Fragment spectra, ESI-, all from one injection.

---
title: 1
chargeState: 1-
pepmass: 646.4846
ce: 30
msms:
  227.2023: 100  # C14H27O2-
  255.2334: 32  # C16H31O2-
  510.1890: 5
  366.7987: 5
  87.9374: 4
  553.8733: 4
  517.4124: 4
  68.9727: 4
  636.5232: 4
  543.4114: 4
Result: A weak lead: PE O-30:1, C35H70NO7P, [M-H]-. A better scan would help confirm this. Elutes at 19.7 min.

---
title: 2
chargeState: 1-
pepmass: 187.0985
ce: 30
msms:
  125.0982: 100  # C8H13O-
  187.0983: 97  # C9H15O4- precursor
  143.0723: 16  # C7H11O3-
  99.9269: 9
  115.9217: 8
  126.1017: 5
  59.0137: 5  # C2H3O2-
  97.0669: 4
  87.0094: 4
  129.0568: 4
Result: Best ion formula, uncertain: C9H15O4-. The call may need more than this one scan. Elutes at 19.2 min.

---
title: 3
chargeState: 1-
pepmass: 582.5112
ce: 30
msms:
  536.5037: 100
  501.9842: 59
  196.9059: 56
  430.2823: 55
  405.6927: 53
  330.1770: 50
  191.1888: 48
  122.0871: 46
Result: The ion is C35H68NO5-. Some main peaks are unassigned, so the spectrum may be mixed. Elutes at 19.5 min.

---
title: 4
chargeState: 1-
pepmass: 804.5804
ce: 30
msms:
  255.2332: 100  # C16H31O2-
  281.2489: 68  # C18H33O2-
  329.2502: 16  # C22H33O2-
  269.2484: 13  # C17H33O2-
  295.2647: 11  # C19H35O2-
  267.2326: 10  # C17H31O2-
  112.9868: 5
  279.2325: 4
  224.0699: 3
  282.2517: 2
Result: Probably PC 34:1, C42H82NO8P, as [M+HCOO]-. Elutes at 19.6 min.

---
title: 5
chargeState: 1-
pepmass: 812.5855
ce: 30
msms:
  303.2333: 100  # C20H31O2-
  466.3310: 13  # C23H49NO6P-
  152.9969: 12  # C3H6O5P-
  307.2649: 10  # C20H35O2-
  259.2433: 9  # C19H31-
  281.2487: 9  # C18H33O2-
  279.2332: 7  # C18H31O2-
  78.9594: 7  # O3P-
  448.3199: 6  # C23H47NO5P-
  304.2368: 5
Result: A weak lead: PC O-36:4, C44H82NO7P, [M+HCOO]-. Elutes at 19.5 min.

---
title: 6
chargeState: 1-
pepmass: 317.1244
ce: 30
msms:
  99.0463: 100
  271.1192: 63  # C13H19O6-
  87.0094: 62  # C3H3O3-
  57.0344: 59  # C3H5O-
  59.0137: 20  # C2H3O2-
  317.1249: 17  # C14H21O8- precursor
  276.9900: 15
  256.9843: 13
  95.0513: 13
  183.0076: 12
Result: Best ion formula, uncertain: C14H21O8-. This ion alone may not settle the call. Elutes at 19.7 min.

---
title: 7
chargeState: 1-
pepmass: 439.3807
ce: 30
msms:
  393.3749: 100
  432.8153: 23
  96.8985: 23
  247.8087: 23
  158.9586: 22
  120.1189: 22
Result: Best ion formula, uncertain: C27H51O4-. Some main peaks are unassigned, so the spectrum may be mixed. Elutes at 19.8 min.

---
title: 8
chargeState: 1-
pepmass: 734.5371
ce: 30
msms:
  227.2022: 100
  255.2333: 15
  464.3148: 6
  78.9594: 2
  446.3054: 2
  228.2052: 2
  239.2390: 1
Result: Formula candidates: C46H72NO6- 0.69; C39H77NO9P- 0.28. The first would be C46H73NO6 as [M-H]-. Assuming C46H72NO6-: main product ions: 255.2333 C16H31O2-, 227.2022 C14H27O2-. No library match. Elutes at 19.2 min.

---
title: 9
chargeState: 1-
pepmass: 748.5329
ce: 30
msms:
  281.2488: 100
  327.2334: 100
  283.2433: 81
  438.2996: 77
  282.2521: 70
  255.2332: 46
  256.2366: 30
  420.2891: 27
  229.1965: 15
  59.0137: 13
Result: Small ions: 59.0137 C2H3O2-. No confident formula. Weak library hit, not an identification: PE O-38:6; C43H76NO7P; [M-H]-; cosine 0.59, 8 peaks. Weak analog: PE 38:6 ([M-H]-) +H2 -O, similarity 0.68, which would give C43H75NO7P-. Elutes at 19.2 min.

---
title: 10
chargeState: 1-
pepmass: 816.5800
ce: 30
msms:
  281.2487: 100  # C18H33O2-
  253.2176: 96  # C16H29O2-
  267.2332: 70  # C17H31O2-
  295.2647: 60  # C19H35O2-
  329.2499: 50  # C22H33O2-
  279.2333: 49  # C18H31O2-
  307.2641: 35  # C20H35O2-
  269.2480: 30  # C17H33O2-
  117.0204: 12  # C4H5O4-
  305.2495: 9  # C20H33O2-
Result: Ion C44H83NO10P-, likely [M+HCOO]- of C43H82NO8P; structure open. Class: Glycerophospholipids. A better scan would help confirm this. Elutes at 19.0 min.

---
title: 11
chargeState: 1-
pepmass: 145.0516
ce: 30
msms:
  87.0094: 100  # C3H3O3-
  83.0507: 55  # C5H7O-
  101.0618: 47  # C5H9O2-
  145.0516: 36  # C6H9O4- precursor
  127.0411: 24  # C6H7O3-
  115.9218: 7
  57.0344: 6  # C3H5O-
  59.0137: 5  # C2H3O2-
  99.0826: 4
  80.9962: 2
Result: Best ion formula, uncertain: C6H9O4-. Elutes at 19.7 min.

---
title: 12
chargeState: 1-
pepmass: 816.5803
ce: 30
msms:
  281.2488: 100  # C18H33O2-
  267.2330: 63  # C17H31O2-
  293.2488: 50  # C19H33O2-
  279.2332: 49  # C18H31O2-
  255.2333: 41  # C16H31O2-
  329.2489: 24  # C22H33O2-
  269.2487: 19  # C17H33O2-
  253.2174: 9  # C16H29O2-
  168.0440: 7  # C4H11NO4P-
  303.2336: 7  # C20H31O2-
Result: Best ion formula, uncertain: C44H83NO10P-. Elutes at 19.5 min.

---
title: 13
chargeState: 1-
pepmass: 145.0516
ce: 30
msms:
  87.0094: 100  # C3H3O3-
  83.0507: 62  # C5H7O-
  101.0618: 54  # C5H9O2-
  145.0516: 44  # C6H9O4- precursor
  115.9218: 25
  127.0411: 23  # C6H7O3-
  57.0344: 5  # C3H5O-
  99.0826: 5
  59.0137: 4
  116.9220: 2
Result: Best ion formula, uncertain: C6H9O4-. Elutes at 19.0 min.

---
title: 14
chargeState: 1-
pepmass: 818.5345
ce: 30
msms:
  329.2489: 100  # C22H33O2-
  303.2332: 81  # C20H31O2-
  279.2333: 26  # C18H31O2-
  309.2798: 16  # C20H37O2-
  259.2429: 14  # C19H31-
  293.2484: 13  # C19H33O2-
  310.2836: 13
  438.2987: 12  # C21H45NO6P-
  328.2371: 8
  294.2523: 7
Result: Probably PS O-40:7, C46H78NO9P, as [M-H]-. A better scan would help confirm this. Elutes at 19.8 min.

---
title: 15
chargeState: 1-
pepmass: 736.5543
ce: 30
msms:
  227.2022: 100  # C14H27O2-
  255.2333: 7  # C16H31O2-
  466.3306: 6  # C23H49NO6P-
  448.3202: 3
  228.2050: 2
  676.5319: 2
Result: A weak lead: PC O-30:0, C38H78NO7P, [M+HCOO]-. Elutes at 19.4 min.

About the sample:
Source: Homo sapiens
MS platform: Thermo Q Exactive Orbitrap
Run details: material: pancreatic cancer cells; extract: methanol/MTBE/water lipid extraction (upper MTBE phase); strain: MiaPaCa-2; chromatography: Reversed phase; Cadenza CD-C18 HPLC column (3.0 μm) 2.0 mm i.d. x 150 mm length (Imtakt, CD025)
Study: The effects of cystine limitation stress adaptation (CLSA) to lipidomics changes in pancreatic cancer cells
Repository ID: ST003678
